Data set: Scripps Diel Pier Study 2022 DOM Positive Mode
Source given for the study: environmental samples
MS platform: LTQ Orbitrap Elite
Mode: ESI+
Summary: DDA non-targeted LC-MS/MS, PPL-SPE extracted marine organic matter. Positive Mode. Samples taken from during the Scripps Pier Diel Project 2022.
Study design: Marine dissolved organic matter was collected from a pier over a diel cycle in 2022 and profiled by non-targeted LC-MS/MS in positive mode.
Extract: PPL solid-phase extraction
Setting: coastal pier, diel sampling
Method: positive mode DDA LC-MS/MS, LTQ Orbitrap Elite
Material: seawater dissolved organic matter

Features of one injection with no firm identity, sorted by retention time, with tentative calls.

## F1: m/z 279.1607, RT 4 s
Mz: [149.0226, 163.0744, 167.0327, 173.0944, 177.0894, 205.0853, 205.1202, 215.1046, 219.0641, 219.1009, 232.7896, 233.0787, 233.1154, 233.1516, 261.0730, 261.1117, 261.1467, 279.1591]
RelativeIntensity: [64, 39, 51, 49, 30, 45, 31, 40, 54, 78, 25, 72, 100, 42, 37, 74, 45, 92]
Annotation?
Tentative composition C16H23O4+. Estimated probability 0.59.
Peaks: m/z 279.1591 precursor | m/z 261.1467 C16H21O3+ (H2O lost) | m/z 233.1516 C15H21O2+ (CH2O2 lost) | m/z 233.1154 C14H17O3+ (C2H6O lost) | m/z 219.1009 C13H15O3+ (C3H8O lost) | m/z 205.0853 C12H13O3+ (C4H10O lost) | m/z 177.0894 C11H13O2+ | m/z 173.0944 C12H13O+ | m/z 167.0327 C8H7O4+ | m/z 163.0744 C10H11O2+ | m/z 149.0226 C8H5O3+

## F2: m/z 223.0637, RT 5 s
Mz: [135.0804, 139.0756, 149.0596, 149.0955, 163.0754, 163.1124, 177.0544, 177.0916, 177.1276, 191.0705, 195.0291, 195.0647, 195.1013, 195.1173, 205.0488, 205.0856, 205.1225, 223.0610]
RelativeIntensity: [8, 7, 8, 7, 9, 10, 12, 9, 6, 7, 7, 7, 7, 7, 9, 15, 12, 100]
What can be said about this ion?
Reads as calcium adduct ion (CaC10H15O3+). Estimated probability 0.66.

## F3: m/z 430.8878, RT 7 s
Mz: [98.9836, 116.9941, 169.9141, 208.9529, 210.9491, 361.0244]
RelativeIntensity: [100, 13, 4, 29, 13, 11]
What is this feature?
Likely inorganic or metal-containing ion. Estimated probability 0.80.

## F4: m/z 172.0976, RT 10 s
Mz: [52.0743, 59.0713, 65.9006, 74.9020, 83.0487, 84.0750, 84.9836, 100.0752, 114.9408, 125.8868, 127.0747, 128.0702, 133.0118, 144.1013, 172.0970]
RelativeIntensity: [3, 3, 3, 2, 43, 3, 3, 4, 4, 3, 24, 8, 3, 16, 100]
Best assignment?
Mass differences fit CO to 144.1013, CH3NO to 127.0747. Low-mass fragments fit 144.1013 C7H14NO2+, 128.0702 C6H10NO2+, 127.0747 C7H11O2+, 100.0752 C5H10NO+, 83.0487 C5H7O+.

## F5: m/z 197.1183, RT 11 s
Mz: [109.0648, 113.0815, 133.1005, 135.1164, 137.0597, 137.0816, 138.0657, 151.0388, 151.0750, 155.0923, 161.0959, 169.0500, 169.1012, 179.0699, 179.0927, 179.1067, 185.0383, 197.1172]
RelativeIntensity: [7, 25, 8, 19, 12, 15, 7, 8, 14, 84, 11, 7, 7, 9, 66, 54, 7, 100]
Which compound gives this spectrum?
Mass differences fit H2O to 179.1067, 2 H2O to 161.0959, C2H6O to 151.0750. Low-mass fragments fit 151.0750 C9H11O2+, 135.1164 C10H15+, 133.1005 C10H13+, 109.0648 C7H9O+.

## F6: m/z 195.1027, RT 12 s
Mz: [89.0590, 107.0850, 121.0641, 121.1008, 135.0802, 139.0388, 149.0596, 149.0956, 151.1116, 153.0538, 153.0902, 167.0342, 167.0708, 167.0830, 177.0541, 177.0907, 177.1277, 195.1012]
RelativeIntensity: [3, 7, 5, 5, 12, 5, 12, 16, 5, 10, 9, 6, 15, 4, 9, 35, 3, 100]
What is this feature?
Mass differences fit H2O to 177.0907, C2H4 to 167.0708, CH2O2 to 149.0956, C2H6O to 149.0596. Low-mass fragments fit 153.0902 C9H13O2+, 153.0538 C8H9O3+, 149.0956 C10H13O+, 139.0388 C7H7O3+, 135.0802 C9H11O+, 121.1008 C9H13+, 121.0641 C8H9O+, 107.0850 C8H11+, 89.0590 C4H9O2+.

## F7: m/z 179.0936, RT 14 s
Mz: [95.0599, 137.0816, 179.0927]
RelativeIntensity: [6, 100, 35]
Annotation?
Mass differences fit C2H2O to 137.0816. Low-mass fragments fit 137.0816 C6H9N4+, 95.0599 C5H7N2+.

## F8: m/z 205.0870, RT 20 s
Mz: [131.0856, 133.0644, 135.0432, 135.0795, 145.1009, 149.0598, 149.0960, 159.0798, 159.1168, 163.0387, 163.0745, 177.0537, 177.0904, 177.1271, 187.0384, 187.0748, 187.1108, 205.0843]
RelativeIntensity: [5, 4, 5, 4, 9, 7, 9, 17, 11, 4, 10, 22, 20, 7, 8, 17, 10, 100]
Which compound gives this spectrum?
Mass differences fit H2O to 187.0748, CO to 177.0904, CH2O2 to 159.0798, C2H2O3 to 131.0856. Low-mass fragments fit 145.1009 C11H13+.

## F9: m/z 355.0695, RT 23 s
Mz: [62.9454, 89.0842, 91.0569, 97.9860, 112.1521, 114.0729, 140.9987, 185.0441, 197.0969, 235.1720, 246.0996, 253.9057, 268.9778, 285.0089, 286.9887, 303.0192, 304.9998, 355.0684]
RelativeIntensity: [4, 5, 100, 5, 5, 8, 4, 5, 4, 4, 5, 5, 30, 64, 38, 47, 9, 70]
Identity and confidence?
Likely inorganic or metal-containing ion. This scan alone may not settle the call. Estimated probability 0.78.

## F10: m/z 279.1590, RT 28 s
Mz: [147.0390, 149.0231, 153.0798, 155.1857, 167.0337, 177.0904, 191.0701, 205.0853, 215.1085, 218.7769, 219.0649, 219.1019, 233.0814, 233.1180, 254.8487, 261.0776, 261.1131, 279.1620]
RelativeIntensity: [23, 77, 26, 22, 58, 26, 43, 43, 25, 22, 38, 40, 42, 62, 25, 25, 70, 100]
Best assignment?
Likely formula C16H22O4 ([M+H]+, ion C16H23O4+).

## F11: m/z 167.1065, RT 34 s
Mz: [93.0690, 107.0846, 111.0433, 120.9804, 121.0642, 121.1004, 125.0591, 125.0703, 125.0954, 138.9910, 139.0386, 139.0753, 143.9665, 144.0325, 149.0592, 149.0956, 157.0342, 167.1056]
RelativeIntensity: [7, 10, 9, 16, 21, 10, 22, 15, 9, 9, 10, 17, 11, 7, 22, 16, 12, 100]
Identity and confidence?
Likely formula C10H14O2 ([M+H]+, ion C10H15O2+).

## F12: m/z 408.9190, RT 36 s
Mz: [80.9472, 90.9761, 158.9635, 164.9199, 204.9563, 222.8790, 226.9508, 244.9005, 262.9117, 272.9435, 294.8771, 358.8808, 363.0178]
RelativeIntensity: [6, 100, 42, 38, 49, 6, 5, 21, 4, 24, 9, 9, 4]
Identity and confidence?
Likely inorganic or metal-containing ion. Estimated probability 0.80.

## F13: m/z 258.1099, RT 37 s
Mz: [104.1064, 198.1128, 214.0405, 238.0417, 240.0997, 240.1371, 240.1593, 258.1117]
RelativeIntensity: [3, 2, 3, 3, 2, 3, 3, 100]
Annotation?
Tentative composition C8H21NO6P+.

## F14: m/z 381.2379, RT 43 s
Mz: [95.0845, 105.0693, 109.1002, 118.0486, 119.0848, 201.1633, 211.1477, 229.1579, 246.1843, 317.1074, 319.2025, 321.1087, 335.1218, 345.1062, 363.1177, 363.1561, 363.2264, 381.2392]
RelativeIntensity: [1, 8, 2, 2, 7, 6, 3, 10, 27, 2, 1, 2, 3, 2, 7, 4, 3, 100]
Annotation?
Tentative formulas, best first: C20H33N2O5+ 0.89. If right, neutral C20H32N2O5, [M+H]+. Assuming C20H33N2O5+: fragment formulas: 363.2264 C20H31N2O4+, 246.1843 C16H24NO+, 229.1579 C16H21O+, 201.1633 C15H21+, 119.0848 C9H11+, 118.0486 C4H8NO3+, 109.1002 C8H13+, 105.0693 C8H9+, 95.0845 C7H11+. Mass differences fit H2O to 363.2264.

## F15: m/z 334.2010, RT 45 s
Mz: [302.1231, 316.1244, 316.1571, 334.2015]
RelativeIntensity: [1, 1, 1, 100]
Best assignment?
Tentative composition C19H28NO4+.

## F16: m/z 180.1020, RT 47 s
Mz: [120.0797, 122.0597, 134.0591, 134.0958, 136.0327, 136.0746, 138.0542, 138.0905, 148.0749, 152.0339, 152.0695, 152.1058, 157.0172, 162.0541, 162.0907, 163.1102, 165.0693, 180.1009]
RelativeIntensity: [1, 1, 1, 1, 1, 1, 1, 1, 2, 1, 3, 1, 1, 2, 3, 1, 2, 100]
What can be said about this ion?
Likely formula C10H13NO2 ([M+H]+, ion C10H14NO2+). Estimated probability 0.73.
Peaks: m/z 180.1009 precursor | m/z 162.0907 C10H12NO+ (H2O lost) | m/z 152.1058 C9H14NO+ (CO lost) | m/z 152.0695 C8H10NO2+ (C2H4 lost) | m/z 148.0749 C9H10NO+ (CH4O lost) | m/z 138.0905 C8H12NO+ (C2H2O lost) | m/z 138.0542 C7H8NO2+ (C3H6 lost) | m/z 136.0746 C8H10NO+ (C2H4O lost) | m/z 134.0958 C9H12N+ (CH2O2 lost) | m/z 134.0591 C8H8NO+ (C2H6O lost) | m/z 122.0597 C7H8NO+ (C3H6O lost) | m/z 120.0797 C8H10N+ (C2H4O2 lost)

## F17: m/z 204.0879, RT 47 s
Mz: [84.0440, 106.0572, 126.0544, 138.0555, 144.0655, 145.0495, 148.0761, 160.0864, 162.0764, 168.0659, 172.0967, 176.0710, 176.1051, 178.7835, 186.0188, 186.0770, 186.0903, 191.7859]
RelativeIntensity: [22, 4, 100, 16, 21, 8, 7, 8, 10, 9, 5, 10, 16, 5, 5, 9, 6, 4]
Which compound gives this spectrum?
Mass differences fit C2H2O to 162.0764, C2H4O2 to 144.0655. Low-mass fragments fit 162.0764 C7H8N5+, 160.0864 C9H10N3+, 126.0544 C6H8NO2+, 84.0440 C4H6NO+. Often a marker: 84.0440 (glutamate or glutamine fragment); isomers are possible.

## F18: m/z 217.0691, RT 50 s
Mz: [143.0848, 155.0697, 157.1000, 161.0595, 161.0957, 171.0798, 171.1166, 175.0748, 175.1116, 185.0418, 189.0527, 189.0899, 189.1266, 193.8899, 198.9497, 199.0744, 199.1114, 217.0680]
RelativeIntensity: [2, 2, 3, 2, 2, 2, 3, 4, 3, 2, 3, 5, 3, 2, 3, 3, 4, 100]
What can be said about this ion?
Mass differences fit CH4O to 185.0418. Low-mass fragments fit 155.0697 C8H11O3+, 143.0848 C11H11+.

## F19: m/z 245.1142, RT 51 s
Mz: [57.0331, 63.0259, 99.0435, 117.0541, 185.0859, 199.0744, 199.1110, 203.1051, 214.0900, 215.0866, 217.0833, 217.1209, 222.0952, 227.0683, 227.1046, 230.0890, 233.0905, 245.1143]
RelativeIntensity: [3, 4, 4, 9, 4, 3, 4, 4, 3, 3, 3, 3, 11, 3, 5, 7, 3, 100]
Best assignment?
Low-mass fragments fit 117.0541 C5H9O3+, 99.0435 C5H7O2+, 57.0331 C3H5O+.

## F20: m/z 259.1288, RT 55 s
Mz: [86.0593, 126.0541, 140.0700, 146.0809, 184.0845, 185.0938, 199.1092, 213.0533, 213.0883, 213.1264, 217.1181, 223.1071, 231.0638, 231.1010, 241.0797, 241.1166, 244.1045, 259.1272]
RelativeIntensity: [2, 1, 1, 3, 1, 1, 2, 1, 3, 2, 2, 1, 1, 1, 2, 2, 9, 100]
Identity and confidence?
Tentative composition C11H19N2O5+. Estimated probability 0.51.
Peaks: m/z 259.1272 precursor | m/z 244.1045 C10H16N2O5+• | m/z 241.1166 C11H17N2O4+ (H2O lost) | m/z 223.1071 C11H15N2O3+ (2 H2O lost) | m/z 217.1181 C9H17N2O4+ (C2H2O lost) | m/z 146.0809 C6H12NO3+ | m/z 140.0700 C7H10NO2+ | m/z 126.0541 C6H8NO2+ | m/z 86.0593 C4H8NO+

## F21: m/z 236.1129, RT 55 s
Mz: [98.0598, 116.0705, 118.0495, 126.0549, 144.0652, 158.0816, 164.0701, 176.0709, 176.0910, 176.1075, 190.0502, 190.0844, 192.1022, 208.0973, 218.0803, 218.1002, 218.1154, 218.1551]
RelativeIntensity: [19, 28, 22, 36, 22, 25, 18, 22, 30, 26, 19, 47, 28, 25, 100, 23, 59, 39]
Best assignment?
Ion formula C9H18NO6+; adduct and structure open. Another ion of the same compound would help confirm this.

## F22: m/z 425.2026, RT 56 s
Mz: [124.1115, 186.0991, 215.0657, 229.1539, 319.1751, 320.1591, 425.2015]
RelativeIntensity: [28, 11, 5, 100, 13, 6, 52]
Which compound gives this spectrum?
Tentative formulas, best first: C19H29N4O7+ 0.70. If right, neutral C19H28N4O7, [M+H]+. Assuming C19H29N4O7+: main product ions: 320.1591 C16H22N3O4+, 319.1751 C16H23N4O3+, 229.1539 C11H21N2O3+, 215.0657 C8H11N2O5+, 124.1115 C8H14N+.

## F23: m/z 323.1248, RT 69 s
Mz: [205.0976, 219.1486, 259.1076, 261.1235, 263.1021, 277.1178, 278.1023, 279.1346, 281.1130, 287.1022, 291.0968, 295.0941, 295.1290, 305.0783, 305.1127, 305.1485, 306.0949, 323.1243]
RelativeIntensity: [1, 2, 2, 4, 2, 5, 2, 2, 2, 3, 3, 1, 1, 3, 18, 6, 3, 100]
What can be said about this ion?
Mass differences fit H2O to 305.1127, CH4O to 291.0968, 2 H2O to 287.1022, CH2O2 to 277.1178.

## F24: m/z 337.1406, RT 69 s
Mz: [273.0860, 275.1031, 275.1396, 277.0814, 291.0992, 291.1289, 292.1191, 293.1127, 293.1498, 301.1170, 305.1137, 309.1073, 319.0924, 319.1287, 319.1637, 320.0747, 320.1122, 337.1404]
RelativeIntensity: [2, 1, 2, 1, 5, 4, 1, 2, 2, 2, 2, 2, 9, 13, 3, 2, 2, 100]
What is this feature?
Mass differences fit NH3 to 320.1122, H2O to 319.1287, C2H4 to 309.1073, CH4O to 305.1137.

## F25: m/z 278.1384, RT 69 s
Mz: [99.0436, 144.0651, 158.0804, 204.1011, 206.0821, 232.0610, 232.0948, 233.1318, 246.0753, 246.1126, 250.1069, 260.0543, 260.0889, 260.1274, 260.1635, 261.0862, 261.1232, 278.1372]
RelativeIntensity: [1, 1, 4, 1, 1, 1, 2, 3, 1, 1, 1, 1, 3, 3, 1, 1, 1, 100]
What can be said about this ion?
Likely formula C15H19NO4 ([M+H]+, ion C15H20NO4+).
